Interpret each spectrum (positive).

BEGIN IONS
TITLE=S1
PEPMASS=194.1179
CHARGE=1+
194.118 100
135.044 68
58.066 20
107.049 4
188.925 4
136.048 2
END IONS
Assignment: [M]+ of C11H16NO2; best candidate, uncertain: (4-carboxyphenyl)methyl-trimethylazanium, C[N+](C)(C)Cc1ccc(C(=O)O)cc1. Eluted at 2 s.
Chance of each structure for C11H16NO2 [M]+: (4-carboxyphenyl)methyl-trimethylazanium, C[N+](C)(C)Cc1ccc(C(=O)O)cc1 (0.58) | (3-carboxyphenyl)methyl-trimethylazanium, C[N+](C)(C)Cc1cccc(C(=O)O)c1 (0.06) | something else (0.36)
Peaks: 58.066 C3H8N+ (loss of C8H8O2) | 107.049 C7H7O+ (loss of C4H9NO) | 135.044 C8H7O2+ (loss of C3H9N) | 194.118 C11H16NO2+ (precursor)

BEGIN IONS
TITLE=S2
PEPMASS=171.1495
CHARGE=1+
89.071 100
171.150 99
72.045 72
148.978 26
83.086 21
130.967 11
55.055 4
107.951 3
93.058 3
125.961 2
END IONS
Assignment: Likely formula C9H18N2O ([M+H]+, ion C9H19N2O+). Eluted at 3 s.
Chance of each structure for C9H18N2O [M+H]+: 3-Cyclohexyl-1,1-dimethylurea, CN(C)C(=O)NC1CCCCC1 (0.28) | something else (0.72)
Peaks: 72.045 C3H6NO+ (loss of C6H13N) | 83.086 C6H11+ (loss of C3H8N2O) | 89.071 C3H9N2O+ (loss of C6H10) | 171.150 C9H19N2O+ (precursor)

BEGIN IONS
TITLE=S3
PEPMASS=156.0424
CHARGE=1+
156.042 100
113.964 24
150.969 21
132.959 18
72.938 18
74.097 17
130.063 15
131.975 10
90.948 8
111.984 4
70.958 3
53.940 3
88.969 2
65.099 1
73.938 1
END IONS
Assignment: Reads as inorganic or metal-containing ion. This scan alone may not settle the call. Eluted at 3 s.

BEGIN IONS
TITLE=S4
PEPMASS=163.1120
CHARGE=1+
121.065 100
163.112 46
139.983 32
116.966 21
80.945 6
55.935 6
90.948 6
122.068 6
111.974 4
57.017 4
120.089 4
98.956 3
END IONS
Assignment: Likely formula C11H14O ([M+H]+, ion C11H15O+). Eluted at 4 s.
Chance of each structure for C11H14O [M+H]+: 4'-Isopropylacetophenone, CC(=O)c1ccc(C(C)C)cc1 (0.44) | something else (0.56)
Peaks: 121.065 C8H9O+ (loss of C3H6) | 163.112 C11H15O+ (precursor)

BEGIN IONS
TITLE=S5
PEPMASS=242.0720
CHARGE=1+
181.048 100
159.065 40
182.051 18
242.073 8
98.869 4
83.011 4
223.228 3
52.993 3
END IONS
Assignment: [M+Na]+ of C9H14O6, probably triacetin, CC(=O)OCC(COC(C)=O)OC(C)=O. Class: Glycerolipids. The selected precursor is its M+1 isotope peak. Eluted at 4 s.

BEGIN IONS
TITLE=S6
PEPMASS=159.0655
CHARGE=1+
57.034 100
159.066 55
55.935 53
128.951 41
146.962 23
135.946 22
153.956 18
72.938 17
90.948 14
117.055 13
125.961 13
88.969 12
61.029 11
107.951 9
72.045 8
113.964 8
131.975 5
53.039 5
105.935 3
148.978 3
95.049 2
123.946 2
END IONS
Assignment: Best ion formula, uncertain: C7H11O4+. Possibly formed in the source. Eluted at 4 s.

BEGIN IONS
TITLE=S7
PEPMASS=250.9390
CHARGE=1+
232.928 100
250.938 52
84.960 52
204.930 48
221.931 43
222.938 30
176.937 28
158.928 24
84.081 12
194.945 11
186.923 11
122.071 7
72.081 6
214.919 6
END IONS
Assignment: Reads as inorganic or metal-containing ion. Eluted at 12 s.

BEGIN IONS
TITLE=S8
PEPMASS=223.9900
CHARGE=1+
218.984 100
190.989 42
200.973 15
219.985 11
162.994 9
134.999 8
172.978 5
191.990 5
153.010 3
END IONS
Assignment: Reads as metal adduct ion. Eluted at 12 s.

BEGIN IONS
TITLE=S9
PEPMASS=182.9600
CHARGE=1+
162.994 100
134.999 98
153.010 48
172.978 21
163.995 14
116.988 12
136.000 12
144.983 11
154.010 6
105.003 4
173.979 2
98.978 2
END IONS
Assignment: Likely calcium adduct ion: CaC6H2NO2Na+. Eluted at 13 s.

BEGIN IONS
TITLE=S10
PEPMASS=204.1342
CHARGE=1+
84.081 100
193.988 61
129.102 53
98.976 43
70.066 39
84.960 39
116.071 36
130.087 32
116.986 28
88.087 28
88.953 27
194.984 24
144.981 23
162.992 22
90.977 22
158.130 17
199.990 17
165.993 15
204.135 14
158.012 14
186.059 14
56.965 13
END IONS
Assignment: Best ion formula, uncertain: C8H18N3O3+. Eluted at 13 s.

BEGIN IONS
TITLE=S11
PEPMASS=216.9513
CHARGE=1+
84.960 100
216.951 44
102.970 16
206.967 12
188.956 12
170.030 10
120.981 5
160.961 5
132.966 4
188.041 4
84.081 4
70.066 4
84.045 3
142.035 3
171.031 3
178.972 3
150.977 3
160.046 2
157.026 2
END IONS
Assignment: Reads as inorganic or metal-containing ion. Eluted at 13 s.

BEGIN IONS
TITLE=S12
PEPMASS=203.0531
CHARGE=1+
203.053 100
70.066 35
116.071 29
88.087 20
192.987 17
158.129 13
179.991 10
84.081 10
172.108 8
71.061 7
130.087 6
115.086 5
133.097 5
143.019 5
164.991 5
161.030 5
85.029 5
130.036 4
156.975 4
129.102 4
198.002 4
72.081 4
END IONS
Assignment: Fragments with one fitting formula: 71.061 C3H7N2+. Formula: undetermined. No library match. Eluted at 14 s.

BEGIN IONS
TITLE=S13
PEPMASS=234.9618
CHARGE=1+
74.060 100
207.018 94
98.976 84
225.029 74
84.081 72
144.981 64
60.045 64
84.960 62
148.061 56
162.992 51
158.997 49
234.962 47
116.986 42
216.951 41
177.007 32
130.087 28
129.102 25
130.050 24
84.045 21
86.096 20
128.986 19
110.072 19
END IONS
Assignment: Reads as inorganic or metal-containing ion. This scan alone may not settle the call. Eluted at 14 s.

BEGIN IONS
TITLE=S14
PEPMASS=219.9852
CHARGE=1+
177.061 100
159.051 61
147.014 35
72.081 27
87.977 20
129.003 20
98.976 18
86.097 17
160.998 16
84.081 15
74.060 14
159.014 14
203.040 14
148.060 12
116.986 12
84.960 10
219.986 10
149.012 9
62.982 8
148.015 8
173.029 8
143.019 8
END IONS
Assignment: Formula: undetermined. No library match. Eluted at 14 s.

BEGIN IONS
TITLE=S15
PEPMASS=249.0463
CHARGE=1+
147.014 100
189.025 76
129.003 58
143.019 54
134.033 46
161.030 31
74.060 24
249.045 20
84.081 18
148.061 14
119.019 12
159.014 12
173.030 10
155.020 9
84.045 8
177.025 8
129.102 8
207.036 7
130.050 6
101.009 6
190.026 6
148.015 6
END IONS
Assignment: Losses from the precursor: C2H4O2 to 189.025. Fragments with one fitting formula: 130.050 C5H8NO3+. Formula: undetermined. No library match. Eluted at 15 s.

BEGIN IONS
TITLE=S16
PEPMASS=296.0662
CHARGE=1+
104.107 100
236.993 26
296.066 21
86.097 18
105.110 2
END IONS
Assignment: [M+K]+ of C8H20NO6P, probably Glycero-3-phosphocholine, C[N+](C)(C)CCOP(=O)([O-])OCC(O)CO. Class: Glycerophospholipids. Eluted at 15 s.
Chance of each structure for C8H20NO6P [M+K]+: Glycero-3-phosphocholine, C[N+](C)(C)CCOP(=O)([O-])OCC(O)CO (0.87) | something else (0.13)
Peaks: 86.097 C5H12N+ | 104.107 C5H14NO+ choline | 236.993 C5H11KO6P+ (loss of C3H9N) | 296.066 C8H20KNO6P+ (precursor)

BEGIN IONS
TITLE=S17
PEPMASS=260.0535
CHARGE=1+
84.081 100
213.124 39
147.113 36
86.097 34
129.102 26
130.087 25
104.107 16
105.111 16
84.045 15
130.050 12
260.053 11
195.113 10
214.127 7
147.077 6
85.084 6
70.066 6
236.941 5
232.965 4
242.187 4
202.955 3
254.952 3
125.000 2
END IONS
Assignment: Best ion formula, uncertain: C6H15NO8P+. This spectrum alone may not be enough to confirm it. Eluted at 16 s.
Chance of each structure for C6H14NO8P [M+H]+: glycero-3-phosphoserine, NC(COP(=O)(O)OCC(O)CO)C(=O)O (0.39) | something else (0.61)
Peaks: 70.066 C4H8N+ (loss of C2H7O8P) | 84.045 C4H6NO+ (loss of C2H9O7P) | 84.081 C5H10N+ (loss of CH5O8P) | 86.097 C5H12N+ (loss of CH3O8P) | 104.107 C5H14NO+ (loss of CHO7P) | 130.050 C5H8NO3+ (loss of CH7O5P) | 130.087 C6H12NO2+ (loss of H3O6P) | 260.053 C6H15NO8P+ (precursor)

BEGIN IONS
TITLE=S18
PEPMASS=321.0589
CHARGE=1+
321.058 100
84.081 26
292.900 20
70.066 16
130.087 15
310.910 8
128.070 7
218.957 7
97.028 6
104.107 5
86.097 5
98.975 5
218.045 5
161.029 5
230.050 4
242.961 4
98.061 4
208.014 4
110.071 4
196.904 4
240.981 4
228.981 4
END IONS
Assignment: Reads as inorganic or metal-containing ion. This scan alone may not settle the call. Eluted at 16 s.

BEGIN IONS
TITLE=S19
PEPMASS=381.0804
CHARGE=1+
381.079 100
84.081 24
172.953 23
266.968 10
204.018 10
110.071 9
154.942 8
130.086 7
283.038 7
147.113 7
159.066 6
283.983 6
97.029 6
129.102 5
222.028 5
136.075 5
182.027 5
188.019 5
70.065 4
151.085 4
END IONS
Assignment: Fragments with one fitting formula: 147.113 C6H15N2O2+, 129.102 C6H13N2O+, 110.071 C5H8N3+, 97.029 C5H5O2+, 84.081 C5H10N+, 70.065 C4H8N+. Often a marker: 110.071 (histidine immonium), 84.081 (lysine or pipecolate immonium), 70.065 (proline immonium); isomers are possible. Formula: undetermined. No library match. Eluted at 17 s.

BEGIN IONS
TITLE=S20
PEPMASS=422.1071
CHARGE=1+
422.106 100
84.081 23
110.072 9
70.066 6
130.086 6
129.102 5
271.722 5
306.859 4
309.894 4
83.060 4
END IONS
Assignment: Fragments with one fitting formula: 130.086 C6H12NO2+, 129.102 C6H13N2O+, 110.072 C5H8N3+, 84.081 C5H10N+, 83.060 C4H7N2+, 70.066 C4H8N+. Often a marker: 110.072 (histidine immonium), 84.081 (lysine or pipecolate immonium), 70.066 (proline immonium); isomers are possible. Tentative formulas, best first: C13H21N5O9P+ (score 0.31, explains 73%). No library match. Eluted at 17 s.

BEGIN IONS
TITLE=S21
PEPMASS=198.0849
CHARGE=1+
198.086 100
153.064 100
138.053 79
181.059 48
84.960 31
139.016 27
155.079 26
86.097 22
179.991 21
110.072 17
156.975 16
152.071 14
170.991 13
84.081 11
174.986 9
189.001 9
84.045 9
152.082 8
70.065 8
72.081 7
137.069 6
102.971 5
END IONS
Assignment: [M+Na]+ of C6H13N3O3; best candidate, uncertain: Citrulline, NC(=O)NCCCC(N)C(=O)O. This scan alone may not settle the call. Eluted at 18 s.
Chance of each structure for C6H13N3O3 [M+Na]+: Citrulline, NC(=O)NCCCC(N)C(=O)O (0.61) | something else (0.39)
Peaks: 70.065 C4H8N+ (loss of C2H5N2NaO3) | 72.081 C4H10N+ (loss of C2H3N2NaO3) | 84.045 C4H6NO+ (loss of C2H7N2NaO2) | 84.081 C5H10N+ (loss of CH3N2NaO3) | 86.097 C5H12N+ (loss of CHN2NaO3) | 110.072 C5H8N3+ (loss of CH5NaO3) | 137.069 C5H10N2NaO+ (loss of CH3NO2) | 138.053 C5H9NNaO2+ (loss of CH4N2O) | 153.064 C5H10N2NaO2+ (loss of CH3NO) | 155.079 C5H12N2NaO2+ (loss of HNCO) | 181.059 C6H10N2NaO3+ (loss of NH3) | 198.086 C6H13N3NaO3+ (precursor)

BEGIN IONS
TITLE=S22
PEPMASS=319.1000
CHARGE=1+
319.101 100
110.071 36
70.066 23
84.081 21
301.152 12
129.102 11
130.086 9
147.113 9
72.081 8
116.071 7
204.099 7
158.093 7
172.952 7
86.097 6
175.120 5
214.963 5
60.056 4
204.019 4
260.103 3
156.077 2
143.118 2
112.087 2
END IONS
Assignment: Fragments with one fitting formula: 158.093 C6H12N3O2+, 156.077 C6H10N3O2+, 129.102 C6H13N2O+, 116.071 C5H10NO2+, 110.071 C5H8N3+, 86.097 C5H12N+, 84.081 C5H10N+, 72.081 C4H10N+, 70.066 C4H8N+. Often a marker: 110.071 (histidine immonium), 86.097 (leucine or isoleucine immonium), 84.081 (lysine or pipecolate immonium); isomers are possible. Tentative formulas, best first: C9H15N6O7+ (score 0.09, explains 79%). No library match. Eluted at 18 s.

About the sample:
Source: Mus musculus
Acquired on: Q Exactive
Method: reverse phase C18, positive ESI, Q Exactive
Extract: methanol-water (1:1)
Project: ABX 3D Mouse Plates 1-16
Accession: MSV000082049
